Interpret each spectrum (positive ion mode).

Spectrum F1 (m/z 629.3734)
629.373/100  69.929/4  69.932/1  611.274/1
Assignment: The ion is C38H55NaO4P+. Another ion of the same compound would help confirm this. Collision energy 30.

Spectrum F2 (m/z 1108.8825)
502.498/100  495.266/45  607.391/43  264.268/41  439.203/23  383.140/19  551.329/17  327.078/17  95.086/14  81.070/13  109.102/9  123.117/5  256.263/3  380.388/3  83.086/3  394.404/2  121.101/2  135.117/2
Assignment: By mass alone: 109.102 C8H13+, 95.086 C7H11+, 81.070 C6H9+. Collision energy 30.

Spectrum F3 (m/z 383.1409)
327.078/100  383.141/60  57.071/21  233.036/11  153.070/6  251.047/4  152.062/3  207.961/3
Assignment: The ion is C22H24O4P+. Collision energy 30.

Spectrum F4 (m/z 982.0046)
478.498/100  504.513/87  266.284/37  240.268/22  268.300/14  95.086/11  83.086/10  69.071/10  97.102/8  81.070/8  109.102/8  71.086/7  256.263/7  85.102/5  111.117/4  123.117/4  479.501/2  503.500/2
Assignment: By mass alone: 109.102 C8H13+, 97.102 C7H13+, 95.086 C7H11+, 83.086 C6H11+, 81.070 C6H9+, 71.086 C5H11+, 69.071 C5H9+. Collision energy 30.

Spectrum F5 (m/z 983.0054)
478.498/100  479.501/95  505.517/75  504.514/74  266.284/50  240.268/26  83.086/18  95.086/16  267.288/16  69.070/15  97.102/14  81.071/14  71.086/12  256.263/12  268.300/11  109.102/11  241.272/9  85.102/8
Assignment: By mass alone: 109.102 C8H13+, 97.102 C7H13+, 95.086 C7H11+, 85.102 C6H13+, 83.086 C6H11+, 81.071 C6H9+, 71.086 C5H11+, 69.070 C5H9+. Collision energy 30.

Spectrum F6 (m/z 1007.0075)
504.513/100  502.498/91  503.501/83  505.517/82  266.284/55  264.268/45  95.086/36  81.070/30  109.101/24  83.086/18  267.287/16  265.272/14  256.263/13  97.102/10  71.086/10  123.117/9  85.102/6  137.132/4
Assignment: By mass alone: 123.117 C9H15+, 109.101 C8H13+, 97.102 C7H13+, 95.086 C7H11+, 85.102 C6H13+, 83.086 C6H11+, 81.070 C6H9+, 71.086 C5H11+. Collision energy 30.

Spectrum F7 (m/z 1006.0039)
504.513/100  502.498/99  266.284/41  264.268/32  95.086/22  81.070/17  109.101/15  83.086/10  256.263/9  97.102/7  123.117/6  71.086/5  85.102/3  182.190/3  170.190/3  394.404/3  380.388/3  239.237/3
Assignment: By mass alone: 123.117 C9H15+, 109.101 C8H13+, 97.102 C7H13+, 95.086 C7H11+, 83.086 C6H11+, 81.070 C6H9+. Collision energy 30.

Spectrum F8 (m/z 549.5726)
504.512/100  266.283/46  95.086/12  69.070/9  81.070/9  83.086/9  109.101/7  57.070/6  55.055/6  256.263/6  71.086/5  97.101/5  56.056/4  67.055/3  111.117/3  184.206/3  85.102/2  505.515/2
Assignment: By mass alone: 109.101 C8H13+, 95.086 C7H11+, 83.086 C6H11+, 81.070 C6H9+, 69.070 C5H9+, 57.070 C4H9+, 55.055 C4H7+. Collision energy 30.

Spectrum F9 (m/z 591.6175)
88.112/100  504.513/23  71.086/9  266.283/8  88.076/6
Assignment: By mass alone: 88.112 C5H14N+, 88.076 C4H10NO+, 71.086 C5H11+. Candidate ion formulas, none certain: C39H79N2O+ 0.11. Collision energy 30.

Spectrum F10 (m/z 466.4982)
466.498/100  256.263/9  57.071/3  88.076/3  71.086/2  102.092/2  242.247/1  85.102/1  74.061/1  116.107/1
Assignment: The ion is C31H64NO+. Collision energy 30.

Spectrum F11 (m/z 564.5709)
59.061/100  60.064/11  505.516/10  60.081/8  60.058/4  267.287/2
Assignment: By mass alone: 60.081 C3H10N+, 59.061 C2H7N2+. Collision energy 30.

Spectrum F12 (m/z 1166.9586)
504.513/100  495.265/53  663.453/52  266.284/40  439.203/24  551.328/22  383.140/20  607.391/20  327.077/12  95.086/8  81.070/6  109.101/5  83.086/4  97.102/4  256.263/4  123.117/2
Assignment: By mass alone: 109.101 C8H13+, 95.086 C7H11+, 81.070 C6H9+. Collision energy 30.

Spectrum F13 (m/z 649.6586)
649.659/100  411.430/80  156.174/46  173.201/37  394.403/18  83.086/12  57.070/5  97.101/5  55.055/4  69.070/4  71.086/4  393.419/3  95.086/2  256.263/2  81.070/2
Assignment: By mass alone: 97.101 C7H13+, 83.086 C6H11+, 69.070 C5H9+, 57.070 C4H9+, 55.055 C4H7+. Collision energy 30.

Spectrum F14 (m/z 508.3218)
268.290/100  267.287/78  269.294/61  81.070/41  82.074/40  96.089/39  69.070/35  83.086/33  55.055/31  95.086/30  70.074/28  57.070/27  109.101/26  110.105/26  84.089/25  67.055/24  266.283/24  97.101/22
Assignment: By mass alone: 109.101 C8H13+, 97.101 C7H13+, 95.086 C7H11+, 83.086 C6H11+, 81.070 C6H9+, 69.070 C5H9+, 67.055 C5H7+, 57.070 C4H9+, 55.055 C4H7+. Collision energy 30.

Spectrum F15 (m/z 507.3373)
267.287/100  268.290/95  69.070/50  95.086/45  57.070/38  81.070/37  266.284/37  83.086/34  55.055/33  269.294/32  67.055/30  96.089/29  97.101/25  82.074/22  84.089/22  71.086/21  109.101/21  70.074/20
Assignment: By mass alone: 109.101 C8H13+, 97.101 C7H13+, 95.086 C7H11+, 83.086 C6H11+, 81.070 C6H9+, 71.086 C5H11+, 69.070 C5H9+, 67.055 C5H7+, 57.070 C4H9+, 55.055 C4H7+. Collision energy 30.

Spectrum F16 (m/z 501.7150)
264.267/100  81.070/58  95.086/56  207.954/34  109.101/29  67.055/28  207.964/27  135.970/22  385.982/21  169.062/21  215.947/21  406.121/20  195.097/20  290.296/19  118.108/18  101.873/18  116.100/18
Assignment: By mass alone: 109.101 C8H13+, 95.086 C7H11+, 81.070 C6H9+, 67.055 C5H7+. Collision energy 30.

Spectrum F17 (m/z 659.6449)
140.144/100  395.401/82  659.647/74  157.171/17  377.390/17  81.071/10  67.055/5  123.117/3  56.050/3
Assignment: Candidate ion formulas, none certain: C43H83N2O2+ 0.86. If C43H83N2O2+: main product ions: 395.401 C25H51N2O+, 377.390 C25H49N2+, 157.171 C9H21N2+, 140.144 C9H18N+, 81.071 C6H9+, 67.055 C5H7+. Collision energy 30.

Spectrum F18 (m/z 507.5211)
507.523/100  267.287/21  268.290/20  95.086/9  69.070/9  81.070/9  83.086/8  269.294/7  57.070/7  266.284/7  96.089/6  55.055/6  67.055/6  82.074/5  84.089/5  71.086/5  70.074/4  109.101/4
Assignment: By mass alone: 109.101 C8H13+, 95.086 C7H11+, 83.086 C6H11+, 81.070 C6H9+, 71.086 C5H11+, 69.070 C5H9+, 67.055 C5H7+, 57.070 C4H9+, 55.055 C4H7+. Collision energy 30.

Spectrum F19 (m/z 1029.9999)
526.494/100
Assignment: The ion is C68H130N2NaO2+. Another ion of the same compound would help confirm this. Some main peaks are unassigned, so the spectrum may be mixed. Collision energy 30.

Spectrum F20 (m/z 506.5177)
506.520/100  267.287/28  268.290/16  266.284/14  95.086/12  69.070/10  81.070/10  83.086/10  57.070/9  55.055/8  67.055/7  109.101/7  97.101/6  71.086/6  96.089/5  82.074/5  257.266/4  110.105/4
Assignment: By mass alone: 109.101 C8H13+, 97.101 C7H13+, 95.086 C7H11+, 83.086 C6H11+, 81.070 C6H9+, 71.086 C5H11+, 69.070 C5H9+, 67.055 C5H7+, 57.070 C4H9+, 55.055 C4H7+. Collision energy 30.

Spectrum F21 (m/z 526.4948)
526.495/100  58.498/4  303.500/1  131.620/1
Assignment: The ion is C34H65NNaO+. Another ion of the same compound would help confirm this. Collision energy 30.

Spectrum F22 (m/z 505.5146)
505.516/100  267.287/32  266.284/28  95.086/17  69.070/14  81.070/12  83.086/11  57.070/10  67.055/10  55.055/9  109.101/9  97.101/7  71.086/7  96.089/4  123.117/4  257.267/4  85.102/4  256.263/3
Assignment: By mass alone: 123.117 C9H15+, 109.101 C8H13+, 97.101 C7H13+, 95.086 C7H11+, 85.102 C6H13+, 83.086 C6H11+, 81.070 C6H9+, 71.086 C5H11+, 69.070 C5H9+, 67.055 C5H7+, 57.070 C4H9+, 55.055 C4H7+. Collision energy 30.

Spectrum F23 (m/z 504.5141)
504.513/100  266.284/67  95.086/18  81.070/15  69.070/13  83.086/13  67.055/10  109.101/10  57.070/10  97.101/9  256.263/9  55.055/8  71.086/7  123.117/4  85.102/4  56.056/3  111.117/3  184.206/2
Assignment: The ion is C34H66NO+. Collision energy 30.
Peak assignments: 504.513 C34H66NO+ precursor; 123.117 C9H15+; 111.117 C8H15+; 109.101 C8H13+; 97.101 C7H13+; 95.086 C7H11+; 85.102 C6H13+; 83.086 C6H11+; 81.070 C6H9+; 71.086 C5H11+; 69.070 C5H9+; 67.055 C5H7+; 57.070 C4H9+; 55.055 C4H7+

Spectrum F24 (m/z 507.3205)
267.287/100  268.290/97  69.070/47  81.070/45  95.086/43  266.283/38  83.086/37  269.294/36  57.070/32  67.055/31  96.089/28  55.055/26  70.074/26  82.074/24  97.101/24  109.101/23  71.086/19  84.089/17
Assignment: By mass alone: 109.101 C8H13+, 97.101 C7H13+, 95.086 C7H11+, 83.086 C6H11+, 81.070 C6H9+, 71.086 C5H11+, 69.070 C5H9+, 67.055 C5H7+, 57.070 C4H9+, 55.055 C4H7+. Collision energy 30.

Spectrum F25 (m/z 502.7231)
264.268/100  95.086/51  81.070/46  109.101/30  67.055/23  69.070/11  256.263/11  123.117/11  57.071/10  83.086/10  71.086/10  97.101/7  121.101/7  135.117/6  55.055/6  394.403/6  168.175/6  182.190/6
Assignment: By mass alone: 123.117 C9H15+, 121.101 C9H13+, 109.101 C8H13+, 97.101 C7H13+, 95.086 C7H11+, 83.086 C6H11+, 81.070 C6H9+, 71.086 C5H11+, 69.070 C5H9+, 67.055 C5H7+, 57.071 C4H9+, 55.055 C4H7+. Collision energy 30.
